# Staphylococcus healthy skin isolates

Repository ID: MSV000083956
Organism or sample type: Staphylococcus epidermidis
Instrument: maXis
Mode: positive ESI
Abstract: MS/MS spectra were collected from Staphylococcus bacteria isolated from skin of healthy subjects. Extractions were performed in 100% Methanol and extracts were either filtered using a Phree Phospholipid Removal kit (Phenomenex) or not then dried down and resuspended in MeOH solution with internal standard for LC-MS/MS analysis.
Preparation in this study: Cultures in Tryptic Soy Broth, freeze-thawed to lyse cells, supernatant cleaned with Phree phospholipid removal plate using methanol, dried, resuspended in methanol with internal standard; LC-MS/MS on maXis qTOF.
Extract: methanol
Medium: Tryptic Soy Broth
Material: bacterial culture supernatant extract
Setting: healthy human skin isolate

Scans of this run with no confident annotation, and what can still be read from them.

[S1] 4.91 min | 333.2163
vs (over 50%) at m/z 220.133 [C13H18NO2+ (C6H11NO lost)].
s (15 to 50%) at m/z 333.218 [C19H29N2O3+ precursor] 234.142.
m (4 to 15%) at m/z 221.139 86.097 [C5H12N+] 102.868 174.129 [C12H16N+ (C7H13NO3 lost)] 228.989 331.201 191.171 163.093 220.078 271.152 292.002.
Annotation: Best ion formula, uncertain: C19H29N2O3+. Estimated probability 0.59.

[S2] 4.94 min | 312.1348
vs (over 50%) at m/z 312.133 [C17H18N3O3+ precursor] 266.128 [C16H16N3O+ (CH2O2 lost)].
s (15 to 50%) at m/z 167.059 [C11H7N2+ (C6H11NO3 lost)] 185.073.
m (4 to 15%) at m/z 277.216 248.116 [C16H14N3+ (CH2O2 + H2O lost)] 267.134 213.065 [C12H9N2O2+ (C5H9NO lost)].
w (up to 4%) at m/z 168.064 194.071 [C12H8N3+ (C5H10O3 lost)] 195.053 [C12H7N2O+ (C5H11NO2 lost)] 243.271 196.051 [C11H6N3O+ (C6H12O2 lost)] 266.070.
Annotation: Tentatively CC(C)C(NC(=O)c1cc2c(cn1)[nH]c1ccccc12)C(=O)O (C17H17N3O3, [M+H]+). Estimated probability 0.54.
Candidates for C17H17N3O3 [M+H]+, with the chance of each: 54% CC(C)C(NC(=O)c1cc2c(cn1)[nH]c1ccccc12)C(=O)O; 5% CC(C)C(NC(=O)c1nccc2c1[nH]c1ccccc12)C(=O)O (in silico); 41% not listed

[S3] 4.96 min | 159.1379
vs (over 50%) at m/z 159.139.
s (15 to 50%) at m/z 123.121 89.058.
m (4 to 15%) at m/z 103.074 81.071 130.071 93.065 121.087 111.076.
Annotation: Best ion formula, uncertain: C9H19O2+.

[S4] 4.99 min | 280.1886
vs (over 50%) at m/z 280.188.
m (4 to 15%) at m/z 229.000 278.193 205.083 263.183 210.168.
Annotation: The ion is C14H27NNaO3+. Another ion of the same compound would help confirm this.

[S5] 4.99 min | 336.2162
vs (over 50%) at m/z 182.080 [C9H12NO3+ (C10H18O lost)].
s (15 to 50%) at m/z 336.213 [C19H30NO4+ precursor] 136.075 [C8H10NO+].
m (4 to 15%) at m/z 165.055 [C9H9O3+ (C10H21NO lost)] 183.081 171.098 123.043 [C7H7O2+] 302.170 237.040 255.237 135.078 [C9H11O+] 137.135 309.143 313.108.
Annotation: Likely C10:0 N-Acyl Tyrosine, CCCCCCCCCC(=O)NC(Cc1ccc(O)cc1)C(=O)O or a close isomer (C19H29NO4, [M+H]+). Estimated probability 0.75.
Candidates for C19H29NO4 [M+H]+, with the chance of each: 43% C10:0 N-Acyl Tyrosine, CCCCCCCCCC(=O)NC(Cc1ccc(O)cc1)C(=O)O; 57% not listed

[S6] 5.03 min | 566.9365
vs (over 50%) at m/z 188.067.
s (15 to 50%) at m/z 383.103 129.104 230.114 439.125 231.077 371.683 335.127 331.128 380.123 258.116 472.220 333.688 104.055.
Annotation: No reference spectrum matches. No confident formula. Fragments with one fitting formula: 129.104 C6H13N2O+.

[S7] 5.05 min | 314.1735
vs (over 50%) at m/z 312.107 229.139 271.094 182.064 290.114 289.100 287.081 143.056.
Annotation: Best ion formula, uncertain: C17H25NNaO3+. Another ion of the same compound would help confirm this.

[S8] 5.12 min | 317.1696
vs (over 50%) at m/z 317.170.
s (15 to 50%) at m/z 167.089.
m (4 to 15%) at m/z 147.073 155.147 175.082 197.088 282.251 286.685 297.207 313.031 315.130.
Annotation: Best ion formula, uncertain: C17H26NaO4+. Another ion of the same compound would help confirm this.
